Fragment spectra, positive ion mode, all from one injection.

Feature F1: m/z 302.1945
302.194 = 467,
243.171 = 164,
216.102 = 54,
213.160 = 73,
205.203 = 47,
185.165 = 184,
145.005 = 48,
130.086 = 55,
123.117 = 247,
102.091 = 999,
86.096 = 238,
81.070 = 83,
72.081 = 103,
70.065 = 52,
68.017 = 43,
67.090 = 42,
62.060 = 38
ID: Tentative composition C15H28NO5+. Retention 0.7 min.
Peak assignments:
70.065: C4H8N+
72.081: C4H10N+
81.070: C6H9+
86.096: C5H12N+
102.091: C5H12NO+
123.117: C9H15+
130.086: C6H12NO2+
302.194: C15H28NO5+ precursor
Ranked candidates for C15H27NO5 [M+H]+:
CC1(C)CC(OC(=O)CCC(=O)O)CC(C)(C)N1CCO (0.18)
CCON1C(C)(C)CC(OC(=O)CCC(=O)O)CC1(C)C (0.05)
other (0.77)

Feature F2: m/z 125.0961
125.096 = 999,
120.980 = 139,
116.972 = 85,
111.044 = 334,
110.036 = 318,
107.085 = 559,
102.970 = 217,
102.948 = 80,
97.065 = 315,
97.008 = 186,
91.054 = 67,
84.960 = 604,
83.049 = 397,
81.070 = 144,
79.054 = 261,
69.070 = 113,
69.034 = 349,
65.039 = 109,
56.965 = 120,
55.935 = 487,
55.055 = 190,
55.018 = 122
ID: Composition C8H13O+; not identified further. Retention 0.8 min.
Peak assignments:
55.018: C3H3O+ (C5H10 lost)
55.055: C4H7+ (C4H6O lost)
65.039: C5H5+ (C3H8O lost)
69.034: C4H5O+ (C4H8 lost)
69.070: C5H9+ (C3H4O lost)
79.054: C6H7+ (C2H6O lost)
81.070: C6H9+ (C2H4O lost)
83.049: C5H7O+ (C3H6 lost)
91.054: C7H7+ (CH6O lost)
97.065: C6H9O+ (C2H4 lost)
107.085: C8H11+ (H2O lost)
125.096: C8H13O+ precursor
Ranked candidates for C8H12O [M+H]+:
5-ethyl-4-methylcyclopent-2-en-1-one, CCC1C(=O)C=CC1C (0.05)
3-methyl-5-methylidenecyclohexan-1-one, C=C1CC(=O)CC(C)C1 (0.04)
2,3-Dimethyl-2-cyclohexen-1-one, CC1=C(C)C(=O)CCC1 (0.03)
other (0.88)

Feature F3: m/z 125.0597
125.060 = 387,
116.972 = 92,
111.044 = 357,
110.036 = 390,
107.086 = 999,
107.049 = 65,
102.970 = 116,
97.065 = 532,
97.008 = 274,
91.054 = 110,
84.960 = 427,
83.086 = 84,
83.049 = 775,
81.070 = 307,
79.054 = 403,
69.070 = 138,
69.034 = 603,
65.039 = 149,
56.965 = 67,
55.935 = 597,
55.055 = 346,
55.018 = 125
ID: C7H9O2+; most likely C7H8O2 as [M+H]+. No structure assigned. Retention 0.8 min.
Peak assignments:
55.018: C3H3O+ (C4H6O lost)
55.055: C4H7+ (C3H2O2 lost)
65.039: C5H5+ (C2H4O2 lost)
69.034: C4H5O+ (C3H4O lost)
69.070: C5H9+ (C2O2 lost)
79.054: C6H7+ (CH2O2 lost)
81.070: C6H9+ (CO2 lost)
83.049: C5H7O+ (C2H2O lost)
97.065: C6H9O+ (CO lost)
107.049: C7H7O+ (H2O lost)
110.036: C6H6O2+•
111.044: C6H7O2+ (CH2 lost)
125.060: C7H9O2+ precursor

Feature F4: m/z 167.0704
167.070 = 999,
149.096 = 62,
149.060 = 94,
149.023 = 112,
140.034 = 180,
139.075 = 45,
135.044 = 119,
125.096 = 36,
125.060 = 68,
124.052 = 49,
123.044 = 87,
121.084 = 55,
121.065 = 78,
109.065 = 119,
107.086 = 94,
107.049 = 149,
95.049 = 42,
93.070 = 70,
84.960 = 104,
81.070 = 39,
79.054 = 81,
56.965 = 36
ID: Composition C9H11O3+; not identified further. Retention 0.8 min.
Peak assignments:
79.054: C6H7+ (C3H4O3 lost)
81.070: C6H9+ (C3H2O3 lost)
93.070: C7H9+ (C2H2O3 lost)
95.049: C6H7O+ (C3H4O2 lost)
107.049: C7H7O+ (C2H4O2 lost)
109.065: C7H9O+ (C2H2O2 lost)
121.065: C8H9O+ (CH2O2 lost)
123.044: C7H7O2+ (C2H4O lost)
124.052: C7H8O2+•
125.060: C7H9O2+ (C2H2O lost)
135.044: C8H7O2+ (CH4O lost)
139.075: C8H11O2+ (CO lost)
149.060: C9H9O2+ (H2O lost)
167.070: C9H11O3+ precursor

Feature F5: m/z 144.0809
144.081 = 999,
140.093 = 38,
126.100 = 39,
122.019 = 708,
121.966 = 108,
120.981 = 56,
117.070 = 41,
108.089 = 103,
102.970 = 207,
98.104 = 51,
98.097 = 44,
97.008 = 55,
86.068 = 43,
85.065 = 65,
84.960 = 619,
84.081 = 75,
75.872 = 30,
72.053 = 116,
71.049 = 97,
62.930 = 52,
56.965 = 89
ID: Tentative composition C10H10N+. A better scan would help confirm this. Retention 0.8 min.

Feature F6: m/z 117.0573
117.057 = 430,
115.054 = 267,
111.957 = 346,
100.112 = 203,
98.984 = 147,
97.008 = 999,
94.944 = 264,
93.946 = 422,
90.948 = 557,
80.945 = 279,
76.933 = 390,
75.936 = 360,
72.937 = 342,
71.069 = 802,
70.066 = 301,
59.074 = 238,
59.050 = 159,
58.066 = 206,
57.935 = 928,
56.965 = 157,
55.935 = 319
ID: No confident formula. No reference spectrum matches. Retention 0.8 min.

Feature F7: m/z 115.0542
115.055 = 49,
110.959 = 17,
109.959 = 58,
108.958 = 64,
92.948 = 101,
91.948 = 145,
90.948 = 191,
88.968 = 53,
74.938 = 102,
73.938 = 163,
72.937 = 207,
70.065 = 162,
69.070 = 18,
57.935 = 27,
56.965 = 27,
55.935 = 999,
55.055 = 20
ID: Reads as inorganic or metal-containing ion. Retention 0.9 min.

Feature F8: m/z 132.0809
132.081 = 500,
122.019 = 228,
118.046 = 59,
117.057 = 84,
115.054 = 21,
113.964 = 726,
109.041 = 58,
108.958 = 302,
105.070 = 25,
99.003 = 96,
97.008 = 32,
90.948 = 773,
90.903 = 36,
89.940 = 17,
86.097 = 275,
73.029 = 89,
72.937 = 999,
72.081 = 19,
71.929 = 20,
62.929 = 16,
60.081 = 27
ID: Tentative composition C9H10N+. Much of the strong signal is not assigned to this ion. Retention 0.9 min.

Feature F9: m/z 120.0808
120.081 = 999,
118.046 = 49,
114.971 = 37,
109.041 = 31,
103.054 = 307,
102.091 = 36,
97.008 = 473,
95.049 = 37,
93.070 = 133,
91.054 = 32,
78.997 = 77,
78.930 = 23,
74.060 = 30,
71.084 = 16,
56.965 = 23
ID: Composition C8H10N+; not identified further. May be an in-source fragment. Retention 0.9 min.

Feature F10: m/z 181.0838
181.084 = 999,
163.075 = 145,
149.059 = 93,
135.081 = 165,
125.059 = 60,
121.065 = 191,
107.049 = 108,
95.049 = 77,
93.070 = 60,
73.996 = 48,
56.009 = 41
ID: Tentative composition C8H14NaO3+. A better scan would help confirm this. Retention 0.9 min.
Peak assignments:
93.070: C7H9+ (CH5NaO3 lost)
95.049: C6H7O+ (C2H7NaO2 lost)
107.049: C7H7O+ (CH7NaO2 lost)
121.065: C8H9O+ (H5NaO2 lost)
125.059: C7H9O2+ (CH5NaO lost)
181.084: C8H14NaO3+ precursor

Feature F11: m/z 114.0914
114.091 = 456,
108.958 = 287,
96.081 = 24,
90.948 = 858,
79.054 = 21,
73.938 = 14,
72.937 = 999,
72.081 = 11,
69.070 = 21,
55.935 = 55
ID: Tentative composition C6H12NO+. Much of the strong signal is not assigned to this ion. Retention 0.9 min.

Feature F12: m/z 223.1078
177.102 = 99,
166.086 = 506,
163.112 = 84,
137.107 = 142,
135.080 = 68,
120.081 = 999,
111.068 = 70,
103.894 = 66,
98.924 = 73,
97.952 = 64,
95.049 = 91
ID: [M+H]+ of C11H14N2O3; probably Glycyl-phenylalanine, NCC(=O)NC(Cc1ccccc1)C(=O)O or a near isomer. Class: Carboxylic acids and derivatives. Retention 0.9 min.
Peak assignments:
95.049: C6H7O+
120.081: C8H10N+
135.080: C9H11O+ (C2H4N2O2 lost)
137.107: C8H13N2+ (C3H2O3 lost)
166.086: C9H12NO2+ (C2H3NO lost)
177.102: C10H13N2O+ (CH2O2 lost)
Ranked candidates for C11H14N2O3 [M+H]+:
Glycyl-phenylalanine, NCC(=O)NC(Cc1ccccc1)C(=O)O (0.90)
other (0.10)

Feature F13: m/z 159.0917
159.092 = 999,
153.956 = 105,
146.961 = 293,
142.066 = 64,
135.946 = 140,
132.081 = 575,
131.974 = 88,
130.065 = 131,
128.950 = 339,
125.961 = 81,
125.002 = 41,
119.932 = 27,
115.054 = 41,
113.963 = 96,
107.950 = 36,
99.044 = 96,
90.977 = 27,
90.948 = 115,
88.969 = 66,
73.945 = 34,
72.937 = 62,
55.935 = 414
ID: Composition C10H11N2+; not identified further. Retention 1.0 min.

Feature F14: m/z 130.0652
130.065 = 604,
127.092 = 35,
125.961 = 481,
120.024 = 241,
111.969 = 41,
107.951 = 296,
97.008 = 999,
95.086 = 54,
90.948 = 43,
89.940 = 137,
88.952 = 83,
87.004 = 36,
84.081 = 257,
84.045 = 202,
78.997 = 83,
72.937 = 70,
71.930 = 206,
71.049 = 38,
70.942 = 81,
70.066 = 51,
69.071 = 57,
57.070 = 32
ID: Tentative composition C9H8N+. Much of the strong signal is not assigned to this ion. Retention 1.0 min.

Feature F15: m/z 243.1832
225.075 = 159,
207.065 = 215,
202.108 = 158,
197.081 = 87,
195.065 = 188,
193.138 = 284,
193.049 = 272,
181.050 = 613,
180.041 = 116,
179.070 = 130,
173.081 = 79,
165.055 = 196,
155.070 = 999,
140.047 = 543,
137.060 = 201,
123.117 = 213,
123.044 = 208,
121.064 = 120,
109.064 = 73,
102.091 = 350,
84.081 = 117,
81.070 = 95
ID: Fragments with one fitting formula: 123.117 C9H15+, 102.091 C5H12NO+, 84.081 C5H10N+, 81.070 C6H9+. No confident formula. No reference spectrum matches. Retention 1.0 min.

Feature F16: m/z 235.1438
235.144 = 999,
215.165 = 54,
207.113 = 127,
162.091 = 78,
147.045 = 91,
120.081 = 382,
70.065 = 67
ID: Tentative composition C13H19N2O2+. Retention 1.1 min.
Peak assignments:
70.065: C4H8N+
120.081: C8H10N+
147.045: C9H7O2+ (C4H12N2 lost)
162.091: C10H12NO+ (C3H7NO lost)
207.113: C11H15N2O2+ (C2H4 lost)
235.144: C13H19N2O2+ precursor
Ranked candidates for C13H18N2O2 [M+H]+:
N-[2-(4-acetamidophenyl)ethyl]propanamide, CCC(=O)NCCc1ccc(NC(C)=O)cc1 (0.09)
ethyl 4-piperazin-1-ylbenzoate, CCOC(=O)c1ccc(N2CCNCC2)cc1 (0.04)
other (0.87)

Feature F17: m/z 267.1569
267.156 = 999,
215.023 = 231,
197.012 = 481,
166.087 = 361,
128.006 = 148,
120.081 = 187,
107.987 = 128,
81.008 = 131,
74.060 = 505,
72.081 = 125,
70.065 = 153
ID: Fragments with one fitting formula: 120.081 C8H10N+, 74.060 C3H8NO+, 72.081 C4H10N+, 70.065 C4H8N+. Commonly read as 120.081 (phenylalanine immonium), 70.065 (proline immonium), though other structures fit. No confident formula. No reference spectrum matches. Retention 1.1 min.

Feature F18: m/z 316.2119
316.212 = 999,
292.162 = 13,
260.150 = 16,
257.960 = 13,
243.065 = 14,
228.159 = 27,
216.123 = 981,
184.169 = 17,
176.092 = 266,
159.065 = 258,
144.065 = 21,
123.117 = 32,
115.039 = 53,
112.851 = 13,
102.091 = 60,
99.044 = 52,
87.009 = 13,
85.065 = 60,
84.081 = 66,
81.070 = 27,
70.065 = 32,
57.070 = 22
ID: [M+H]+ of C16H29NO5; best candidate, uncertain: COC(=O)CCC(=O)OCCN1C(C)(C)CC(O)CC1(C)C. Retention 1.1 min.
Peak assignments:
84.081: C5H10N+
85.065: C5H9O+
99.044: C5H7O2+
102.091: C5H12NO+
115.039: C5H7O3+
159.065: C7H11O4+
176.092: C7H14NO4+
216.123: C10H18NO4+
316.212: C16H30NO5+ precursor
Ranked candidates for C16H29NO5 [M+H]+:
COC(=O)CCC(=O)OCCN1C(C)(C)CC(O)CC1(C)C (0.66)
C=C(CC(=O)OC)OOCCN1C(C)(C)CC(O)CC1(C)C (0.06)
COC(=O)CCC(=O)OCCN1C(C)(C)CCC(O)C1(C)C (0.03)
other (0.25)

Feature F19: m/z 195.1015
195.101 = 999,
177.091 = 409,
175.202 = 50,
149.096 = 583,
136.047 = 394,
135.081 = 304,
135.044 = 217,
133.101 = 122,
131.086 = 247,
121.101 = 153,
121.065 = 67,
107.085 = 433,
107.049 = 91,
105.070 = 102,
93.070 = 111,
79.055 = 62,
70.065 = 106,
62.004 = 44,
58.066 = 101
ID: Precursor loses H2O to 177.091, CH2O2 to 149.096, C2H4O2 to 135.081, CH2O2 + H2O to 131.086. Fragments with one fitting formula: 149.096 C10H13O+, 135.081 C9H11O+, 133.101 C10H13+, 131.086 C10H11+, 121.065 C8H9O+, 107.085 C8H11+, 107.049 C7H7O+, 105.070 C8H9+, 93.070 C7H9+, 70.065 C4H8N+, 58.066 C3H8N+. Commonly read as 70.065 (proline immonium), though other structures fit. No confident formula. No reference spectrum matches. Retention 1.1 min.

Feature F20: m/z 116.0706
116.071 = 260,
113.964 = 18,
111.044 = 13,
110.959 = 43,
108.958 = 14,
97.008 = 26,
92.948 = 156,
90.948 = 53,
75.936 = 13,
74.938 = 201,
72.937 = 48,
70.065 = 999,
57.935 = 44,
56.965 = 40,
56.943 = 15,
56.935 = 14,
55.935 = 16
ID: [M+H]+ of C5H9NO2, probably Proline, O=C(O)C1CCCN1. Class: Carboxylic acids and derivatives. Retention 1.1 min.
Peak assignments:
70.065: C4H8N+ pyrrolinium (proline/pyrrolidine immonium)
116.071: C5H10NO2+ precursor
Ranked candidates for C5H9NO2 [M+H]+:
Proline, O=C(O)C1CCCN1 (0.81)
other (0.19)

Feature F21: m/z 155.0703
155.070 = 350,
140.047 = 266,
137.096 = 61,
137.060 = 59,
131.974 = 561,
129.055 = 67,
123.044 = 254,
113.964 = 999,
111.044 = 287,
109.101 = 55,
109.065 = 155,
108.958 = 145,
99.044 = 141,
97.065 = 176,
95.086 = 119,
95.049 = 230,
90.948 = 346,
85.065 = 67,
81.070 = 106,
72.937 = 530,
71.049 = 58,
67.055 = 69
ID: C8H11O3+; most likely C8H10O3 as [M+H]+. No structure assigned. Much of the strong signal is not assigned to this ion. Retention 1.1 min.

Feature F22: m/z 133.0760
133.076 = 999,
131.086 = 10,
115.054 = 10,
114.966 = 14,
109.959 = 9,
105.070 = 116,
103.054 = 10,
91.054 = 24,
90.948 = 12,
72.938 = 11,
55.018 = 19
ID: Composition C8H9N2+; not identified further. Retention 1.2 min.

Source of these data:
Source given for the study: environmental samples
Mass spectrometer: Q Exactive
Method: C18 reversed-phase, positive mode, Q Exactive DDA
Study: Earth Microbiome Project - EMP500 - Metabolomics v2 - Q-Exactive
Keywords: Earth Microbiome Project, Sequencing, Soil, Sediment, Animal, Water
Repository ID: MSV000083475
